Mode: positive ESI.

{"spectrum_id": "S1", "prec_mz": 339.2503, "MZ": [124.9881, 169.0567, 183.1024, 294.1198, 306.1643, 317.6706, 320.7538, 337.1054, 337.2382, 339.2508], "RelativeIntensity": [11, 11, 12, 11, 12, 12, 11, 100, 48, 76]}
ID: Tentative composition C18H36NaO4+. Another ion of the same compound would help confirm this. It comes off at 349 s.

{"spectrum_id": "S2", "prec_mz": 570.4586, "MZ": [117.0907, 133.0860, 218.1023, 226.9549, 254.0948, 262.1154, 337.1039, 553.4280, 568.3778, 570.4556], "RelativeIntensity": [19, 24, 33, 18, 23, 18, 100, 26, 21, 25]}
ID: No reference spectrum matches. No formula scored well. Neutral losses: NH3 to 553.4280. It comes off at 433 s.

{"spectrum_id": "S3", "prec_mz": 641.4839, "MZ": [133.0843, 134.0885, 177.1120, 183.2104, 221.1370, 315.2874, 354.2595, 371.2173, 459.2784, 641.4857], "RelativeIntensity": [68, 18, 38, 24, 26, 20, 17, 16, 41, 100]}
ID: Tentative composition C33H69O11+. It comes off at 422 s.

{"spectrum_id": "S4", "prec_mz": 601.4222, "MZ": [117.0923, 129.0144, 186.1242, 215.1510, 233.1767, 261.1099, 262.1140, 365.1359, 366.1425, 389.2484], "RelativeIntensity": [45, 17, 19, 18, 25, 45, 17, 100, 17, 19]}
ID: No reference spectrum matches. No formula scored well. Low-mass fragments fit 117.0923 C6H13O2+. It comes off at 462 s.

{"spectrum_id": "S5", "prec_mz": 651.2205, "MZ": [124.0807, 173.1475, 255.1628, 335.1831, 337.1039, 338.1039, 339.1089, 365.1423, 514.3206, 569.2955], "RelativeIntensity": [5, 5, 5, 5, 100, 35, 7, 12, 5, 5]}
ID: [2M+Na]+ of C18H18O5; a weak lead is Diethylene glycol dibenzoate, O=C(OCCOCCOC(=O)c1ccccc1)c1ccccc1 or something close to it. Another ion of the same compound would help confirm this. It comes off at 425 s.

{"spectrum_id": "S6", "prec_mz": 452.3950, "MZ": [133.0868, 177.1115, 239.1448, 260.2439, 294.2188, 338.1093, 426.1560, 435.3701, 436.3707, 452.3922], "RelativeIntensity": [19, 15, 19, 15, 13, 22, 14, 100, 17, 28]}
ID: The ion is C24H54NO6+. A better scan would help confirm this. It comes off at 449 s.

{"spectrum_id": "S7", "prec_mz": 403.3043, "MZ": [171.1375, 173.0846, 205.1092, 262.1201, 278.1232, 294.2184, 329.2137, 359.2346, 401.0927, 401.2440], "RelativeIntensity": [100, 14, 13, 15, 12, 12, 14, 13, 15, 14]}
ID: Tentative composition C22H43O6+. A better scan would help confirm this. Some main peaks are unassigned, so the spectrum may be mixed. It comes off at 454 s.

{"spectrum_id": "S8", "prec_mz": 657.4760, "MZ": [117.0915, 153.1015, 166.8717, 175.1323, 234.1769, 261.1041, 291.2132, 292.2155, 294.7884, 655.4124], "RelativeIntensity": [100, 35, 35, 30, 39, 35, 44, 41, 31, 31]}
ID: Tentative composition C33H69O12+. This spectrum alone may not be enough to confirm it. Some main peaks are unassigned, so the spectrum may be mixed. It comes off at 327 s.

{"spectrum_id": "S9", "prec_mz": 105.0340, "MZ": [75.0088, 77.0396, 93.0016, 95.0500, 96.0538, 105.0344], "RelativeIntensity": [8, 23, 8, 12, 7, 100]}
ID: Likely formula C7H4O ([M+H]+, ion C7H5O+). It comes off at 373 s.

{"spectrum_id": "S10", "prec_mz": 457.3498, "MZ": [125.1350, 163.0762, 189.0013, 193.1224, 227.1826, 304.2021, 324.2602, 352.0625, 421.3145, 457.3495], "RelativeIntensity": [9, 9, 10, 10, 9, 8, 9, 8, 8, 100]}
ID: Tentative composition C24H50NaO6+. Another ion of the same compound would help confirm this. It comes off at 455 s.

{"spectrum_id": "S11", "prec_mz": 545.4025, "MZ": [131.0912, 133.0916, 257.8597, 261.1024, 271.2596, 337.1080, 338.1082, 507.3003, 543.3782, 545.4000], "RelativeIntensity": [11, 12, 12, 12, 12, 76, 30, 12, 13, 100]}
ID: Tentative composition C28H58NaO8+. Another ion of the same compound would help confirm this. Some main peaks are unassigned, so the spectrum may be mixed. It comes off at 450 s.

{"spectrum_id": "S12", "prec_mz": 313.2352, "MZ": [99.0474, 99.0819, 105.0336, 121.1001, 123.1214, 149.0599, 163.1456, 238.2551, 277.2189, 313.2388], "RelativeIntensity": [8, 8, 19, 10, 8, 100, 8, 8, 12, 16], "label": ["", "C6H11O+", "C7H5O+", "C9H13+ loss of C9H20O4", "", "C9H9O2+ loss of C9H24O2", "", "", "C18H29O2+ loss of 2 H2O", "C18H33O4+ (precursor)"]}
ID: The ion is C18H33O4+. A better scan would help confirm this. It comes off at 362 s.

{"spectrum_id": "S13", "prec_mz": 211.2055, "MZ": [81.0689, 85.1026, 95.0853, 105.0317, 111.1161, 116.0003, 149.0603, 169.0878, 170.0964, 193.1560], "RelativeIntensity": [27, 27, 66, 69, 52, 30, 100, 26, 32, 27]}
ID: The ion is C14H27O+. A better scan would help confirm this. Some main peaks are unassigned, so the spectrum may be mixed. It comes off at 426 s.

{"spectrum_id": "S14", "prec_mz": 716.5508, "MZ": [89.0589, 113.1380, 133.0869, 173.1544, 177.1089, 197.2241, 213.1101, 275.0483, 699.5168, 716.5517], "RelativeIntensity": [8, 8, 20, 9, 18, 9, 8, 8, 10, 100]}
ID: Tentative composition C36H78NO12+. A better scan would help confirm this. It comes off at 441 s.

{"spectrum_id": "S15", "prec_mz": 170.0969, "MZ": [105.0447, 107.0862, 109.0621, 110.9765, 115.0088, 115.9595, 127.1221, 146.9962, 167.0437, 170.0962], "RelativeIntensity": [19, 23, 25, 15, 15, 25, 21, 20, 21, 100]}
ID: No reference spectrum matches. No formula scored well. It comes off at 341 s.

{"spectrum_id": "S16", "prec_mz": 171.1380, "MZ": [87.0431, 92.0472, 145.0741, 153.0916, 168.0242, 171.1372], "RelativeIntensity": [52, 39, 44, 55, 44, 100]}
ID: Tentative composition C10H19O2+. It comes off at 453 s.

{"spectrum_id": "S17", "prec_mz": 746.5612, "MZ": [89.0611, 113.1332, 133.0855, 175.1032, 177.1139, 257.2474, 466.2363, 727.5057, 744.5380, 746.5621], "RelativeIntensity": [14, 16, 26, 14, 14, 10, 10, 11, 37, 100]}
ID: Tentative composition C37H80NO13+. A better scan would help confirm this. It comes off at 394 s.

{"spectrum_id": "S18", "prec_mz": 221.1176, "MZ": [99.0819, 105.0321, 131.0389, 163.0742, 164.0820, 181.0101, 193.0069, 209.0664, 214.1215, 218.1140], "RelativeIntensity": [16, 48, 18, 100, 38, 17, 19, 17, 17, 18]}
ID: Likely formula C13H16O3 ([M+H]+, ion C13H17O3+). Some main peaks are unassigned, so the spectrum may be mixed. It comes off at 318 s.

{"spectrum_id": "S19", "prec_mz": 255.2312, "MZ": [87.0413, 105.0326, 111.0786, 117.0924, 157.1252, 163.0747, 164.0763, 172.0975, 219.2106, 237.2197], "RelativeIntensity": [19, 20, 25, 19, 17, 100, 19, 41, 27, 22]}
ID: Tentative composition C16H31O2+. Some main peaks are unassigned, so the spectrum may be mixed. It comes off at 354 s.

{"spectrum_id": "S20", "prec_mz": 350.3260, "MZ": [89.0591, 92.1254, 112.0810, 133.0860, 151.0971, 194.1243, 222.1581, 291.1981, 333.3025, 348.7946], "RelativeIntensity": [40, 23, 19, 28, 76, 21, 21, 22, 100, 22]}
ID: [M+NH4]+ of C19H40O4; a weak lead is 2-[2-(2-tridecoxyethoxy)ethoxy]ethanol, CCCCCCCCCCCCCOCCOCCOCCO or something close to it. Some main peaks are unassigned, so the spectrum may be mixed. It comes off at 428 s.

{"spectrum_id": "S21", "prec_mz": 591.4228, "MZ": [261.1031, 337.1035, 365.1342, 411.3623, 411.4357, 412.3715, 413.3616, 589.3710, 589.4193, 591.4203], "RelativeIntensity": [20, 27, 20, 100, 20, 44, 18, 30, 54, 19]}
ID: Tentative composition C35H59O7+. A better scan would help confirm this. Some main peaks are unassigned, so the spectrum may be mixed. It comes off at 442 s.

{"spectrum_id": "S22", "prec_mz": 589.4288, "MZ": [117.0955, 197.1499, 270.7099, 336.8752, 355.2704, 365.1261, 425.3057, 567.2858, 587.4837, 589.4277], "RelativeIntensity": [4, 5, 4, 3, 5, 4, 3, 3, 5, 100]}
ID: Tentative composition C30H62NaO9+. Another ion of the same compound would help confirm this. It comes off at 451 s.

{"spectrum_id": "S23", "prec_mz": 499.2280, "MZ": [173.1149, 185.1251, 199.1362, 261.1096, 262.1118, 263.1152, 291.1936, 326.2339, 484.2621, 497.1789], "RelativeIntensity": [6, 6, 6, 100, 22, 7, 8, 7, 8, 29], "label": ["", "", "", "C13H18NaO4+", "", "", "", "", "", ""]}
ID: Tentative composition C26H36NaO8+. Another ion of the same compound would help confirm this. It comes off at 321 s.

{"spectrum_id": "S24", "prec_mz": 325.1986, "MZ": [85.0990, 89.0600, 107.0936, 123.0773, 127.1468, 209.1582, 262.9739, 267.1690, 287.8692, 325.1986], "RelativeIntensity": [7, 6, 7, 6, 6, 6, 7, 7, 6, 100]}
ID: The ion is C16H30NaO5+. Another ion of the same compound would help confirm this. It comes off at 412 s.

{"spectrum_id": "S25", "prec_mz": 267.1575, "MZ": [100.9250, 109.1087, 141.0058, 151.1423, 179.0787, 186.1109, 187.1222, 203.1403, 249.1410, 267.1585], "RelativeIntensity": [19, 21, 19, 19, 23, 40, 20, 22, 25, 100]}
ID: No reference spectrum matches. No formula scored well. Neutral losses: CH2O2 + H2O to 203.1403. It comes off at 391 s.

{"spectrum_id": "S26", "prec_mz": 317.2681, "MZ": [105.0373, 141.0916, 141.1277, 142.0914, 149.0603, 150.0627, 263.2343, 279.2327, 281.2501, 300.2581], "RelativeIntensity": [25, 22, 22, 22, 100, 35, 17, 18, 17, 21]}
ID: Tentative composition C18H37O4+. It comes off at 350 s.

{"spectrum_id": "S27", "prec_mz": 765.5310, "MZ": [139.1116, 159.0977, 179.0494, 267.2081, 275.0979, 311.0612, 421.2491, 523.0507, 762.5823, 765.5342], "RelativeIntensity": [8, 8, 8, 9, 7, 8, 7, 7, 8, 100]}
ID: Tentative composition C38H78NaO13+. Another ion of the same compound would help confirm this. It comes off at 446 s.

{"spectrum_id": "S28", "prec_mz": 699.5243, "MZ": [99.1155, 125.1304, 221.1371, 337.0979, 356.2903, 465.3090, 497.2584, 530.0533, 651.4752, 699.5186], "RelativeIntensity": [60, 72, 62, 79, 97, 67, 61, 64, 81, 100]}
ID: Tentative composition C36H75O12+. A better scan would help confirm this. Some main peaks are unassigned, so the spectrum may be mixed. It comes off at 442 s.

{"spectrum_id": "S29", "prec_mz": 239.1284, "MZ": [105.0344, 113.9602, 117.0921, 118.9960, 149.0962, 163.0753, 164.0775, 172.0983, 179.1933, 239.1256], "RelativeIntensity": [22, 5, 11, 4, 4, 100, 5, 5, 5, 7], "label": ["C7H5O+ loss of C6H14O3", "", "C6H13O2+ loss of C7H6O2", "", "C10H13O+ loss of C3H6O3", "C10H11O2+ loss of C3H8O2", "", "", "", "C13H19O4+ (precursor)"]}
ID: Likely formula C13H18O4 ([M+H]+, ion C13H19O4+). A better scan would help confirm this. It comes off at 389 s.
Candidates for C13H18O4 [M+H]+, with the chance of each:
  1-(2-hydroxypropoxy)propan-2-yl benzoate, CC(O)COCC(C)OC(=O)c1ccccc1 (31%)
  1-(1-hydroxypropan-2-yloxy)propan-2-yl benzoate, CC(CO)OCC(C)OC(=O)c1ccccc1 (11%)
  none of these (58%)

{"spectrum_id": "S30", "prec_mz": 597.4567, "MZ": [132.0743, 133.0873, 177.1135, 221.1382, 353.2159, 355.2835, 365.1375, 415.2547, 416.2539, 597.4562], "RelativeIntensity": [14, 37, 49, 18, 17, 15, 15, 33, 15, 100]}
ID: Tentative composition C31H65O10+. It comes off at 420 s.

{"spectrum_id": "S31", "prec_mz": 509.4044, "MZ": [85.1026, 89.0587, 113.1312, 133.0859, 177.1125, 221.1369, 271.2611, 327.2014, 328.2075, 509.4028], "RelativeIntensity": [12, 13, 10, 100, 55, 11, 11, 68, 11, 82], "label": ["C6H13+", "", "C8H17+", "", "", "", "C17H35O2+", "C14H31O8+ loss of C13H26", "", "C27H57O8+ (precursor)"]}
ID: Likely formula C27H56O8 ([M+H]+, ion C27H57O8+). It comes off at 415 s.
Candidates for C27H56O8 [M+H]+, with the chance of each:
  CCCCCCCCCCCCCOCCOCCOCCOCCOCCOCCOCCO (27%)
  CC(C)CCCCCCCCCCOCCOCCOCCOCCOCCOCCOCCO (11%)
  none of these (62%)

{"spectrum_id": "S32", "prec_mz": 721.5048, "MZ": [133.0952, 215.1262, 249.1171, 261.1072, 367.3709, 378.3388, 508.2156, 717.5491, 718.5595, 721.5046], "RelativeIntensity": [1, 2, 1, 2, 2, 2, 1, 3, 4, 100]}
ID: Tentative composition C36H74NaO12+. Another ion of the same compound would help confirm this. It comes off at 441 s.

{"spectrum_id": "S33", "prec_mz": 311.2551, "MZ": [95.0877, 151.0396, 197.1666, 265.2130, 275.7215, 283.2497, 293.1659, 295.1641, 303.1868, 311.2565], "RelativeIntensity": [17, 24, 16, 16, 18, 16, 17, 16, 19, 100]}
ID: Tentative composition C17H36NaO3+. Another ion of the same compound would help confirm this. Some main peaks are unassigned, so the spectrum may be mixed. It comes off at 426 s.

{"spectrum_id": "S34", "prec_mz": 553.4307, "MZ": [89.0600, 133.0851, 177.1125, 183.2110, 221.1363, 271.2632, 315.2919, 371.2271, 372.2329, 553.4298], "RelativeIntensity": [29, 100, 54, 30, 25, 16, 36, 85, 14, 97], "label": ["C4H9O2+", "C6H13O3+", "C8H17O4+", "C13H27+", "", "C17H35O2+", "C19H39O3+", "C16H35O9+ loss of C13H26", "", "C29H61O9+ (precursor)"]}
ID: Likely formula C29H60O9 ([M+H]+, ion C29H61O9+). Class: Organooxygen compounds. A better scan would help confirm this. It comes off at 414 s.
Candidates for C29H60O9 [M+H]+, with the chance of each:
  CCCCCCCCCCCCCOCCOCCOCCOCCOCCOCCOCCOCCO (32%)
  CC(C)CCCCCCCCCCOCCOCCOCCOCCOCCOCCOCCOCCO (4%)
  none of these (64%)

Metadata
Organism: Homo sapiens
Mass spectrometer: maXis (Bruker Daltonics maXis series)
Preparation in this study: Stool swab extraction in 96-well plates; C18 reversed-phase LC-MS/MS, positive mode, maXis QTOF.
Sample: material: human stool
Data set: High/Low Biomass Swab/Extraction Study - C18-LC-MS/MS - Positive polarity
